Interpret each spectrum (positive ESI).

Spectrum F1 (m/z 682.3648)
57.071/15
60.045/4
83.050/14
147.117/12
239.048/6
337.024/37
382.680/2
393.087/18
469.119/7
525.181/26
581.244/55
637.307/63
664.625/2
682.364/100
Neutral losses: C2H7N to 637.307. Low-mass fragments fit 60.045 C2H6NO+, 57.071 C4H9+. Formula candidates: C35H56NO10S+ 0.10. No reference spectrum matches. It comes off at 356 s.

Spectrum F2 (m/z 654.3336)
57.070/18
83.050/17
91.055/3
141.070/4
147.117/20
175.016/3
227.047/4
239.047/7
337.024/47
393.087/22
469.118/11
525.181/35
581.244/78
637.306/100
Tentatively CC(C)(C)c1ccc(OP2(=O)OCC3(CO2)COP(=O)(Oc2ccc(C(C)(C)C)cc2C(C)(C)C)OC3)c(C(C)(C)C)c1 (C33H50O8P2, [M+NH4]+). It comes off at 356 s.
Possible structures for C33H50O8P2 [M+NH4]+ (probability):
  CC(C)(C)c1ccc(OP2(=O)OCC3(CO2)COP(=O)(Oc2ccc(C(C)(C)C)cc2C(C)(C)C)OC3)c(C(C)(C)C)c1 51%
  none of these 49%
Assigned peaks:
  m/z 637.306 C33H51O8P2+ (NH3 lost)
  m/z 581.244 C29H43O8P2+ (C4H11N lost)
  m/z 525.181 C25H35O8P2+
  m/z 469.118 C21H27O8P2+
  m/z 393.087 C15H23O8P2+
  m/z 147.117 C11H15+
  m/z 83.050 C5H7O+
  m/z 57.070 C4H9+

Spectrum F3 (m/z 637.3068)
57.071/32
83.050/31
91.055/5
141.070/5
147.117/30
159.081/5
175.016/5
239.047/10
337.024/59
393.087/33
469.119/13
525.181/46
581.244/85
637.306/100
Tentative composition C33H51O8P2+. Class: Organic phosphoric acids and derivatives. It comes off at 356 s.
Assigned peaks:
  m/z 637.306 C33H51O8P2+ (precursor)
  m/z 581.244 C29H43O8P2+ (C4H8 lost)
  m/z 525.181 C25H35O8P2+
  m/z 469.119 C21H27O8P2+
  m/z 393.087 C15H23O8P2+
  m/z 175.016 C6H8O4P+
  m/z 159.081 C11H11O+
  m/z 147.117 C11H15+
  m/z 141.070 C11H9+
  m/z 91.055 C7H7+
  m/z 83.050 C5H7O+
  m/z 57.071 C4H9+

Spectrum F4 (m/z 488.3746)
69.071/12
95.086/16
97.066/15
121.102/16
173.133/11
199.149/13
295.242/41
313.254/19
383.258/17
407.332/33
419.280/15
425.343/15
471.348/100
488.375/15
Likely formula C30H46O4 ([M+NH4]+, ion C30H50NO4+). It comes off at 358 s.
Assigned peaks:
  m/z 488.375 C30H50NO4+ (precursor)
  m/z 471.348 C30H47O4+ (NH3 lost)
  m/z 425.343 C29H45O2+ (CH5NO2 lost)
  m/z 407.332 C29H43O+ (CH7NO3 lost)
  m/z 313.254 C22H33O+
  m/z 295.242 C22H31+
  m/z 199.149 C15H19+
  m/z 173.133 C13H17+
  m/z 97.066 C6H9O+
  m/z 95.086 C7H11+
  m/z 69.071 C5H9+

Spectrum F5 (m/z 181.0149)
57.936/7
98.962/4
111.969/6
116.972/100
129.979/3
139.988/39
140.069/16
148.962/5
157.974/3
Reads as inorganic or metal-containing ion. It comes off at 362 s.

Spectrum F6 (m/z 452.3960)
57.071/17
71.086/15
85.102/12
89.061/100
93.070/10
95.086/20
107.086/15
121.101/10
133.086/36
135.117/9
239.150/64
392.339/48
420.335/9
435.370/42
Tentative composition C24H54NO6+. It comes off at 363 s.
Assigned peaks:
  m/z 435.370 C24H51O6+ (NH3 lost)
  m/z 392.339 C21H46NO5+ (C3H8O lost)
  m/z 239.150 C10H23O6+
  m/z 135.117 C10H15+
  m/z 107.086 C8H11+
  m/z 95.086 C7H11+
  m/z 93.070 C7H9+
  m/z 85.102 C6H13+
  m/z 71.086 C5H11+
  m/z 57.071 C4H9+

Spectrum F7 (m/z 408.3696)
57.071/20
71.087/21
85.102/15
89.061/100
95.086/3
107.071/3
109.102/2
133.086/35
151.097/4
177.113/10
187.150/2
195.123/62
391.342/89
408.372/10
[M+NH4]+ of C22H46O5; a weak lead is 2-[2-[2-(2-tetradecoxyethoxy)ethoxy]ethoxy]ethanol, CCCCCCCCCCCCCCOCCOCCOCCOCCO or something close to it. Class: Organooxygen compounds. It comes off at 365 s.
Possible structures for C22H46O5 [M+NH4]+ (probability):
  2-[2-[2-(2-tetradecoxyethoxy)ethoxy]ethoxy]ethanol, CCCCCCCCCCCCCCOCCOCCOCCOCCO 69%
  none of these 31%
Assigned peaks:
  m/z 408.372 C22H50NO5+ (precursor)
  m/z 391.342 C22H47O5+ (NH3 lost)
  m/z 195.123 C8H19O5+
  m/z 85.102 C6H13+
  m/z 71.087 C5H11+
  m/z 57.071 C4H9+

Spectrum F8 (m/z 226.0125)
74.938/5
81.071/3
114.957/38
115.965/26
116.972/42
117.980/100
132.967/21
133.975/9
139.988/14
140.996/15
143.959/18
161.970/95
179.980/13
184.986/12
Reads as inorganic or metal-containing ion. It comes off at 366 s.

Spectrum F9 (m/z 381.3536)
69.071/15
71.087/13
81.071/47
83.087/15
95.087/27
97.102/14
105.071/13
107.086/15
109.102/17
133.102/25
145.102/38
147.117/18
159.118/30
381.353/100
Likely formula C28H48O2 ([M+H-2H2O]+, ion C28H45+). Class: Steroids and steroid derivatives. It comes off at 369 s.
Possible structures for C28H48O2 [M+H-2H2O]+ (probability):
  CC(C)C(C)CCC(C)C1CCC2C3C(O)C=C4CC(O)CCC4(C)C3CCC12C 10%
  none of these 90%
Assigned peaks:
  m/z 381.353 C28H45+ (precursor)
  m/z 159.118 C12H15+
  m/z 147.117 C11H15+
  m/z 145.102 C11H13+
  m/z 133.102 C10H13+
  m/z 109.102 C8H13+
  m/z 107.086 C8H11+
  m/z 105.071 C8H9+
  m/z 97.102 C7H13+
  m/z 95.087 C7H11+
  m/z 83.087 C6H11+
  m/z 81.071 C6H9+
  m/z 71.087 C5H11+
  m/z 69.071 C5H9+

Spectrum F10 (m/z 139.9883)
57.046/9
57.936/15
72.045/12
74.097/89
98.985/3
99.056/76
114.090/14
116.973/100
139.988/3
Reads as inorganic or metal-containing ion. This scan alone may not settle the call. It comes off at 373 s.

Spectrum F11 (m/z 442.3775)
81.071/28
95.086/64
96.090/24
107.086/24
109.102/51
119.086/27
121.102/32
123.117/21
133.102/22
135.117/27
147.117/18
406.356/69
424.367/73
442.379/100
Likely formula C30H48O2 ([M+H]+, ion C30H49O2+). Class: Prenol lipids. What was isolated is the M+1 isotope of that ion. It comes off at 377 s.

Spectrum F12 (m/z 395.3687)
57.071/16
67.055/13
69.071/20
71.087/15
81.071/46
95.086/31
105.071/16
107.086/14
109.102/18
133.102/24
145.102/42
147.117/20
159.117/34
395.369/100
Likely formula C29H50O2 ([M+H-2H2O]+, ion C29H47+). Class: Steroids and steroid derivatives. It comes off at 382 s.
Assigned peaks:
  m/z 395.369 C29H47+ (precursor)
  m/z 159.117 C12H15+
  m/z 147.117 C11H15+
  m/z 145.102 C11H13+
  m/z 133.102 C10H13+
  m/z 109.102 C8H13+
  m/z 107.086 C8H11+
  m/z 105.071 C8H9+
  m/z 95.086 C7H11+
  m/z 81.071 C6H9+
  m/z 71.087 C5H11+
  m/z 69.071 C5H9+
  m/z 67.055 C5H7+
  m/z 57.071 C4H9+

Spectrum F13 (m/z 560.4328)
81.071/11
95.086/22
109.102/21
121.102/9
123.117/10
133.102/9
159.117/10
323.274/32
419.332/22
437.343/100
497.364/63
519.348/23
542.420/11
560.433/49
Likely formula C34H54O5 ([M+NH4]+, ion C34H58NO5+). It comes off at 384 s.
Assigned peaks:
  m/z 560.433 C34H58NO5+ (precursor)
  m/z 542.420 C34H56NO4+ (H2O lost)
  m/z 497.364 C32H49O4+ (C2H9NO lost)
  m/z 323.274 C24H35+
  m/z 159.117 C12H15+
  m/z 133.102 C10H13+
  m/z 123.117 C9H15+
  m/z 109.102 C8H13+
  m/z 95.086 C7H11+
  m/z 81.071 C6H9+

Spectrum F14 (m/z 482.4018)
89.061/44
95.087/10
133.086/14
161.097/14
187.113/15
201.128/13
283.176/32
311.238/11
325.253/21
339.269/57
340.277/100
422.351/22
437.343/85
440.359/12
Tentative composition C25H56NO7+. This scan alone may not settle the call. Much of the strong signal is not assigned to this ion. It comes off at 389 s.

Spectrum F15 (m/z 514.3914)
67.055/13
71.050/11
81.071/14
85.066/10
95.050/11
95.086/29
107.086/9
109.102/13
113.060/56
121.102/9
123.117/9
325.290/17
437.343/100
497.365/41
Tentative composition C32H52NO4+. It comes off at 396 s.
Assigned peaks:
  m/z 497.365 C32H49O4+ (NH3 lost)
  m/z 437.343 C30H45O2+ (C2H7NO2 lost)
  m/z 325.290 C24H37+
  m/z 123.117 C9H15+
  m/z 113.060 C6H9O2+
  m/z 109.102 C8H13+
  m/z 107.086 C8H11+
  m/z 95.086 C7H11+
  m/z 95.050 C6H7O+
  m/z 85.066 C5H9O+
  m/z 81.071 C6H9+
  m/z 71.050 C4H7O+
  m/z 67.055 C5H7+

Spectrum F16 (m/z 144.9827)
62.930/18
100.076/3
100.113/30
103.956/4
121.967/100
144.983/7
Reads as inorganic or metal-containing ion. This scan alone may not settle the call. It comes off at 399 s.

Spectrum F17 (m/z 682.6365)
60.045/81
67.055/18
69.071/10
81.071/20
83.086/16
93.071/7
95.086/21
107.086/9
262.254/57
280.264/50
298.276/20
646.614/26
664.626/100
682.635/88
Likely formula C42H83NO5 ([M+H]+, ion C42H84NO5+). It comes off at 401 s.
Assigned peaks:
  m/z 682.635 C42H84NO5+ (precursor)
  m/z 664.626 C42H82NO4+ (H2O lost)
  m/z 646.614 C42H80NO3+ (2 H2O lost)
  m/z 298.276 C18H36NO2+
  m/z 280.264 C18H34NO+
  m/z 262.254 C18H32N+
  m/z 107.086 C8H11+
  m/z 95.086 C7H11+
  m/z 93.071 C7H9+
  m/z 83.086 C6H11+
  m/z 81.071 C6H9+
  m/z 69.071 C5H9+
  m/z 67.055 C5H7+
  m/z 60.045 C2H6NO+

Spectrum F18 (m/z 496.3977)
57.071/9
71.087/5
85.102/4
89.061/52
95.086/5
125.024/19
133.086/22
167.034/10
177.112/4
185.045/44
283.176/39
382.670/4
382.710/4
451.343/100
Neutral losses: C2H7N to 451.343. Low-mass fragments fit 95.086 C7H11+, 89.061 C4H9O2+, 71.087 C5H11+, 57.071 C4H9+. Possible markers: 89.061 (polyethylene glycol unit). Formula: undetermined. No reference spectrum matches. It comes off at 402 s.

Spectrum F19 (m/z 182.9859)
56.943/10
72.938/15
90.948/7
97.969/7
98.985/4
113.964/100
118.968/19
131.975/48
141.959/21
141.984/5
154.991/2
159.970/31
Reads as inorganic or metal-containing ion. It comes off at 403 s.

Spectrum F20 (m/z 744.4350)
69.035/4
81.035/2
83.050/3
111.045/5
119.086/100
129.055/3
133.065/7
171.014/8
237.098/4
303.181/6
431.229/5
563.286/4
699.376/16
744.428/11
Neutral losses: C2H7N to 699.376. Low-mass fragments fit 119.086 C9H11+. Formula candidates: C41H62NO11+ 0.11. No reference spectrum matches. It comes off at 408 s.

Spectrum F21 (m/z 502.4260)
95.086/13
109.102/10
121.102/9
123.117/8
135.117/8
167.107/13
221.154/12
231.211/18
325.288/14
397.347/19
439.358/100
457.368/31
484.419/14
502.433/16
Likely formula C32H52O3 ([M+NH4]+, ion C32H56NO3+). This scan alone may not settle the call. It comes off at 411 s.
Assigned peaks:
  m/z 502.433 C32H56NO3+ (precursor)
  m/z 484.419 C32H54NO2+ (H2O lost)
  m/z 457.368 C30H49O3+ (C2H7N lost)
  m/z 439.358 C30H47O2+ (C2H9NO lost)
  m/z 397.347 C28H45O+
  m/z 325.288 C24H37+
  m/z 231.211 C17H27+
  m/z 221.154 C14H21O2+
  m/z 167.107 C10H15O2+
  m/z 135.117 C10H15+
  m/z 123.117 C9H15+
  m/z 109.102 C8H13+
  m/z 95.086 C7H11+

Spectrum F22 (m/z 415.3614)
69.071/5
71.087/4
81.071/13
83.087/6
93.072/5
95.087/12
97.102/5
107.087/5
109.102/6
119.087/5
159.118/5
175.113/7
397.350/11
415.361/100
Likely formula C28H46O2 ([M+H]+, ion C28H47O2+). Class: Steroids and steroid derivatives. It comes off at 413 s.
Possible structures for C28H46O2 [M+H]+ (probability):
  7-Ketocampesterol, CC(C)C(C)CCC(C)C1CCC2C3C(=O)C=C4CC(O)CCC4(C)C3CCC12C 12%
  CC(C)C(C)CCC(C)C1CCC2C3C(C=O)=C4CC(O)CCC4(C)C3CCC12C 10%
  5a-Campestan-3,6-dion, CC(C)C(C)CCC(C)C1CCC2C3CC(=O)C4CC(=O)CCC4(C)C3CCC12C 4%
  CCC(CCCC1CCC2C3C(=O)C=C4CC(O)CCC4(C)C3CCC12C)C(C)C 4%
  CC(CCCC(C)(C)C)C1CCC2C3C(=O)C=C4CC(O)CCC4(C)C3CCC12C 3%
  none of these 67%
Assigned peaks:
  m/z 415.361 C28H47O2+ (precursor)
  m/z 397.350 C28H45O+ (H2O lost)
  m/z 175.113 C12H15O+
  m/z 159.118 C12H15+
  m/z 119.087 C9H11+
  m/z 109.102 C8H13+
  m/z 107.087 C8H11+
  m/z 97.102 C7H13+
  m/z 95.087 C7H11+
  m/z 93.072 C7H9+
  m/z 83.087 C6H11+
  m/z 81.071 C6H9+
  m/z 71.087 C5H11+
  m/z 69.071 C5H9+

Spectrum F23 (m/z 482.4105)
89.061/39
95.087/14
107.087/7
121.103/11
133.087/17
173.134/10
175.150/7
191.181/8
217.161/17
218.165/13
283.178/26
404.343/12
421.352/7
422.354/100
Tentative composition C25H56NO7+. This scan alone may not settle the call. It comes off at 414 s.

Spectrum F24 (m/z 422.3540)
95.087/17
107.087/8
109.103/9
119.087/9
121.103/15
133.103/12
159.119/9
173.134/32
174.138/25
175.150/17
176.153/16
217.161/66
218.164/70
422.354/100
Low-mass fragments fit 133.103 C10H13+, 119.087 C9H11+, 109.103 C8H13+, 107.087 C8H11+, 95.087 C7H11+. Formula: undetermined. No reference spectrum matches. It comes off at 419 s.

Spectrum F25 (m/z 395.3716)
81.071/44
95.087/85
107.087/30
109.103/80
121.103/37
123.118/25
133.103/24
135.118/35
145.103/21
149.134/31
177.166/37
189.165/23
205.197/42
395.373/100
Low-mass fragments fit 149.134 C11H17+, 145.103 C11H13+, 135.118 C10H15+, 133.103 C10H13+, 123.118 C9H15+, 109.103 C8H13+, 107.087 C8H11+, 95.087 C7H11+, 81.071 C6H9+. Formula: undetermined. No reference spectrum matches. It comes off at 420 s.

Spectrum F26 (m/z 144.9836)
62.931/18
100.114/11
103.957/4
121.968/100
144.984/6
Reads as inorganic or metal-containing ion. It comes off at 422 s.

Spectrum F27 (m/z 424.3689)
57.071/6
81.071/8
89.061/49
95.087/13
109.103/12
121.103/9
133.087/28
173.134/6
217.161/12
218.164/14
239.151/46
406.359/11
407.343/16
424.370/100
Neutral losses: NH3 to 407.343, H2O to 406.359. Low-mass fragments fit 173.134 C13H17+, 109.103 C8H13+, 95.087 C7H11+, 89.061 C4H9O2+, 81.071 C6H9+, 57.071 C4H9+. Possible markers: 89.061 (polyethylene glycol unit). Formula: undetermined. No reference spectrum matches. It comes off at 424 s.

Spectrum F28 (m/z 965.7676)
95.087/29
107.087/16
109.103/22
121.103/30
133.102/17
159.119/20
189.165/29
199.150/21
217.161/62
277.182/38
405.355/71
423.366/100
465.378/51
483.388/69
Possibly a dimer of the ion at 483.388. Low-mass fragments fit 159.119 C12H15+, 133.102 C10H13+, 109.103 C8H13+, 107.087 C8H11+, 95.087 C7H11+. Formula: undetermined. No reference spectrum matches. It comes off at 431 s.

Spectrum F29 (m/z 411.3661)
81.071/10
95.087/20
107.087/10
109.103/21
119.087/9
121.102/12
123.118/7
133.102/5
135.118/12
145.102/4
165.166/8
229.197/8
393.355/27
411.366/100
Likely formula C29H46O ([M+H]+, ion C29H47O+). Class: Steroids and steroid derivatives. This scan alone may not settle the call. It comes off at 432 s.
Assigned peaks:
  m/z 411.366 C29H47O+ (precursor)
  m/z 393.355 C29H45+ (H2O lost)
  m/z 229.197 C17H25+
  m/z 165.166 C12H21+
  m/z 145.102 C11H13+
  m/z 135.118 C10H15+
  m/z 133.102 C10H13+
  m/z 123.118 C9H15+
  m/z 119.087 C9H11+
  m/z 109.103 C8H13+
  m/z 107.087 C8H11+
  m/z 95.087 C7H11+
  m/z 81.071 C6H9+

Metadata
Species: Tabernaemontana crassa
Acquired on: Q Exactive
Extract: ethyl acetate (100%)
Method: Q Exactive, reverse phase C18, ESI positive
Material: leaves
Data set: sdiv ecometabolomics toydataset
Repository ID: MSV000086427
